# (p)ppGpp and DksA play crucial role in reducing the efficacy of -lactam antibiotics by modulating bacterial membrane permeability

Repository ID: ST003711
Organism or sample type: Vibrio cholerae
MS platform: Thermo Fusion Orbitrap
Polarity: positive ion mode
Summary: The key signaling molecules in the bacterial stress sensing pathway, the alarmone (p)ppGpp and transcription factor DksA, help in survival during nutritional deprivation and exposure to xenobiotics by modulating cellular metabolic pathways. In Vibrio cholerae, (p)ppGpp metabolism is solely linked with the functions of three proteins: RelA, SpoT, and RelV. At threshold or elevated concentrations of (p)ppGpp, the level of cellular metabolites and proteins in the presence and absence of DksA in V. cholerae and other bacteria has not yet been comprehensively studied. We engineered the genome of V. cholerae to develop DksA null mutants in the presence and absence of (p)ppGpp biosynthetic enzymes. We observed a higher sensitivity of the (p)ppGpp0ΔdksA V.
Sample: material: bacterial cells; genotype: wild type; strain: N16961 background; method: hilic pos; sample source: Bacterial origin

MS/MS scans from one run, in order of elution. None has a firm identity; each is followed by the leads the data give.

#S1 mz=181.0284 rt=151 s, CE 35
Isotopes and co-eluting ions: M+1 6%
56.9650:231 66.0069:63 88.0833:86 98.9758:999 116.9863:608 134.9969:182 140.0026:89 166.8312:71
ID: Likely inorganic or metal-containing ion. Confidence 0.80.

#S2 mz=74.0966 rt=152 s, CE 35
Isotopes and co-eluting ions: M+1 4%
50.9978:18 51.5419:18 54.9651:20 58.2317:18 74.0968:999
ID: Composition C4H12N+; not identified further. May be an in-source fragment.

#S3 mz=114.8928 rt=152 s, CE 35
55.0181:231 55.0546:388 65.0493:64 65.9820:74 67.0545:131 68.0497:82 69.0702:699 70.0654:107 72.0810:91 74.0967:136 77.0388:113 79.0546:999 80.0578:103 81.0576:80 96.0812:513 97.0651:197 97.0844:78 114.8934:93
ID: No confident formula. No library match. The spectrum may be mixed.

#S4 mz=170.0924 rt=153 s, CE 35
65.0217:42 83.0608:205[C4H7N2+ (loss of C3H5NO2)] 93.0451:115[C5H5N2+ (loss of C2H7NO2)] 93.0576:67 106.8823:44 109.9651:42 110.0717:999[C5H8N3+ (loss of C2H4O2)] 170.0931:128[C7H12N3O2+ (precursor)]
ID: [M+H]+ of C7H11N3O2; best candidate, uncertain: Histidine methyl ester, COC(=O)C(N)Cc1c[nH]cn1. Likely class: Carboxylic acids and derivatives. Confidence 0.55.
Structure candidates for C7H11N3O2 [M+H]+, most likely first: Histidine methyl ester, COC(=O)C(N)Cc1c[nH]cn1: 55%; none of these: 45%

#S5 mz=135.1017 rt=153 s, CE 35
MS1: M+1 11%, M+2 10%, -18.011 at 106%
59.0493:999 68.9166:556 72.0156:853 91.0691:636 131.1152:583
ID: Likely formula C6H14O3 ([M+H]+, ion C6H15O3+). Some main peaks are unassigned, so the spectrum may be mixed.

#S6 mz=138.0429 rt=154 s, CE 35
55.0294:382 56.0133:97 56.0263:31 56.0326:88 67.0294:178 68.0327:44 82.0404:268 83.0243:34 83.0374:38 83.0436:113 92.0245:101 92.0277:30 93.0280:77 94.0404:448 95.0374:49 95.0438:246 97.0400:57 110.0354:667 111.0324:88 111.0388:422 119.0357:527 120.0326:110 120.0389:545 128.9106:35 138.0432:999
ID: Fragments with one fitting formula: 110.0354 C4H4N3O+, 97.0400 C4H5N2O+, 94.0404 C4H4N3+, 92.0245 C4H2N3+, 83.0243 C3H3N2O+, 82.0404 C3H4N3+, 67.0294 C3H3N2+, 55.0294 C2H3N2+. No confident formula. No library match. The spectrum may be mixed.

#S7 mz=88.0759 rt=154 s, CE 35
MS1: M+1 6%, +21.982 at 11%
50.8064:69 53.8165:52 54.8803:66 60.0448:999[C2H6NO+ (loss of C2H4)] 62.3917:52 70.0654:185[C4H8N+ (loss of H2O)] 77.3837:50 82.5538:57 83.7140:45 86.4135:56 88.0762:413[C4H10NO+ (precursor)]
ID: Likely formula C4H9NO ([M+H]+, ion C4H10NO+). Confidence 0.78.
Structure candidates for C4H9NO [M+H]+, most likely first: N-ethylacetamide, CCNC(C)=O: 27%; Butyramide, CCCC(N)=O: 8%; none of these: 65%

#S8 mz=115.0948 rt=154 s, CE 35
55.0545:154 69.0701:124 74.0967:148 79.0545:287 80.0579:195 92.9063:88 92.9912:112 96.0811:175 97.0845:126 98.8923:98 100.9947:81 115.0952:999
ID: [M+H]+ of C6H11NO; best candidate, uncertain: Caprolactam, OC1=NCCCCC1. The selected precursor is its M+1 isotope peak. Confidence 0.68. The spectrum may be mixed.

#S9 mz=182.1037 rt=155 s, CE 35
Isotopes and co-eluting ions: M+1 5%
110.0351:41[C4H4N3O+ (loss of C3H8N2)] 137.0463:999[C5H5N4O+ (loss of C2H7N)]
ID: Likely formula C7H11N5O ([M+H]+, ion C7H12N5O+). Confidence 0.87.

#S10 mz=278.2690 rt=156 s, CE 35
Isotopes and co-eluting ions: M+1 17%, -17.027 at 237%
57.0702:383[C4H9+] 59.0495:999[C3H7O+] 71.0860:311[C5H11+] 85.1017:268[C6H13+ (loss of C9H23NO3)] 103.0759:723[C5H11O2+ (loss of C10H25NO)] 121.0863:144[C5H13O3+ (loss of C10H23N)] 149.0236:100 149.1261:40 219.0580:83
ID: [M+NH4]+ of C15H32O3; a weak lead is 1-[2-(2-methoxyethoxy)ethoxy]decane, CCCCCCCCCCOCCOCCOC or something close to it. Likely class: Organooxygen compounds. Confidence 0.52.
Structure candidates for C15H32O3 [M+NH4]+, most likely first: 1-[2-(2-methoxyethoxy)ethoxy]decane, CCCCCCCCCCOCCOCCOC: 52%; 2-(1-decoxypropan-2-yloxy)ethanol, CCCCCCCCCCOCC(C)OCCO: 4%; none of these: 44%

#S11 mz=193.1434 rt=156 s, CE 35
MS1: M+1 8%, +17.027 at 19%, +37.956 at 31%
57.0338:73[C3H5O+ (loss of C6H16O3)] 59.0495:999[C3H7O+ (loss of C6H14O3)] 84.3000:42 102.3754:45 173.5347:77 186.6647:43
ID: Likely formula C9H20O4 ([M+H]+, ion C9H21O4+). Likely class: Organooxygen compounds. Confidence 0.97.
Structure candidates for C9H20O4 [M+H]+, most likely first: 2-[2-(2-hydroxypropoxy)propoxy]propan-1-ol, CC(O)COC(C)COC(C)CO: 19%; 1-[2-(2-hydroxypropoxy)propoxy]propan-2-ol, CC(O)COCC(C)OCC(C)O: 10%; 3-[3-(3-hydroxypropoxy)propoxy]propan-1-ol, OCCCOCCCOCCCO: 7%; none of these: 64%

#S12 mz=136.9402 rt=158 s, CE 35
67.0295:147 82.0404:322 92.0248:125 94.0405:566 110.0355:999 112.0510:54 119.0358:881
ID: No confident formula. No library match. The spectrum may be mixed.

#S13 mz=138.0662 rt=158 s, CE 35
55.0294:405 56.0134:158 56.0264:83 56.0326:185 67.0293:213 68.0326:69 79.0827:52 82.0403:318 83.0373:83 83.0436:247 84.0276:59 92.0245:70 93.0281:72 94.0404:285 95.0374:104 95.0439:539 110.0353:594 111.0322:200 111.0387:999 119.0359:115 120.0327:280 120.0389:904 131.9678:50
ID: Ion formula probably C6H8N3O+. This scan alone may not settle the call. The spectrum may be mixed.

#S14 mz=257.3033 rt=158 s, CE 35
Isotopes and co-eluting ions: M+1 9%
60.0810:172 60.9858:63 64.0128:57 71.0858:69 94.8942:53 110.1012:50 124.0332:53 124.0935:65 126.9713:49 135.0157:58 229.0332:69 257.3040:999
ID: Composition C17H38N+; not identified further. The selected precursor is its M+1 isotope peak.

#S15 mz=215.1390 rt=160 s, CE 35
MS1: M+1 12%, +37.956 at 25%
62.9989:59 67.0545:105[C5H7+ (loss of C5H12N2O3)] 69.0702:62[C5H9+ (loss of C5H10N2O3)] 84.0813:385[C5H10N+ (loss of C5H9NO3)] 95.0858:82[C7H11+ (loss of C3H8N2O3)] 107.8809:57 109.1015:71[C8H13+ (loss of C2H6N2O3)] 131.1171:72 179.1184:203[C10H15N2O+ (loss of 2 H2O)] 197.1291:999[C10H17N2O2+ (loss of H2O)] 215.1401:83[C10H19N2O3+ (precursor)]
ID: [M+H]+ of C10H18N2O3; a weak lead is Dethiobiotin, CC1NC(=O)NC1CCCCCC(=O)O or something close to it. Confidence 0.62.
Structure candidates for C10H18N2O3 [M+H]+, most likely first: Dethiobiotin, CC1NC(=O)NC1CCCCCC(=O)O: 45%; CC(=O)CCCCCC1NC(=O)NC1O (in silico): 4%; 6-[(4R,5R)-5-(hydroxymethyl)-2-oxoimidazolidin-4-yl]hexanal, O=CCCCCCC1NC(=O)NC1CO: 4%; 2-[(4S,5R)-5-methyl-2-oxoimidazolidin-4-yl]hexanoic acid, CCCCC(C(=O)O)C1NC(=O)NC1C: 4%; none of these: 43%

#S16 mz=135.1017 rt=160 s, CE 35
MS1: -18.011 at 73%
59.0495:999[C3H7O+ (loss of C3H8O2)] 106.7816:815
ID: Likely formula C6H14O3 ([M+H]+, ion C6H15O3+). This scan alone may not settle the call. Confidence 0.78.
Structure candidates for C6H14O3 [M+H]+, most likely first: 1,2,6-Hexanetriol, OCCCCC(O)CO: 31%; Diglyme, COCCOCCOC: 16%; poly(propylene glycol) macromolecule, CC(O)COC(C)CO: 10%; none of these: 43%
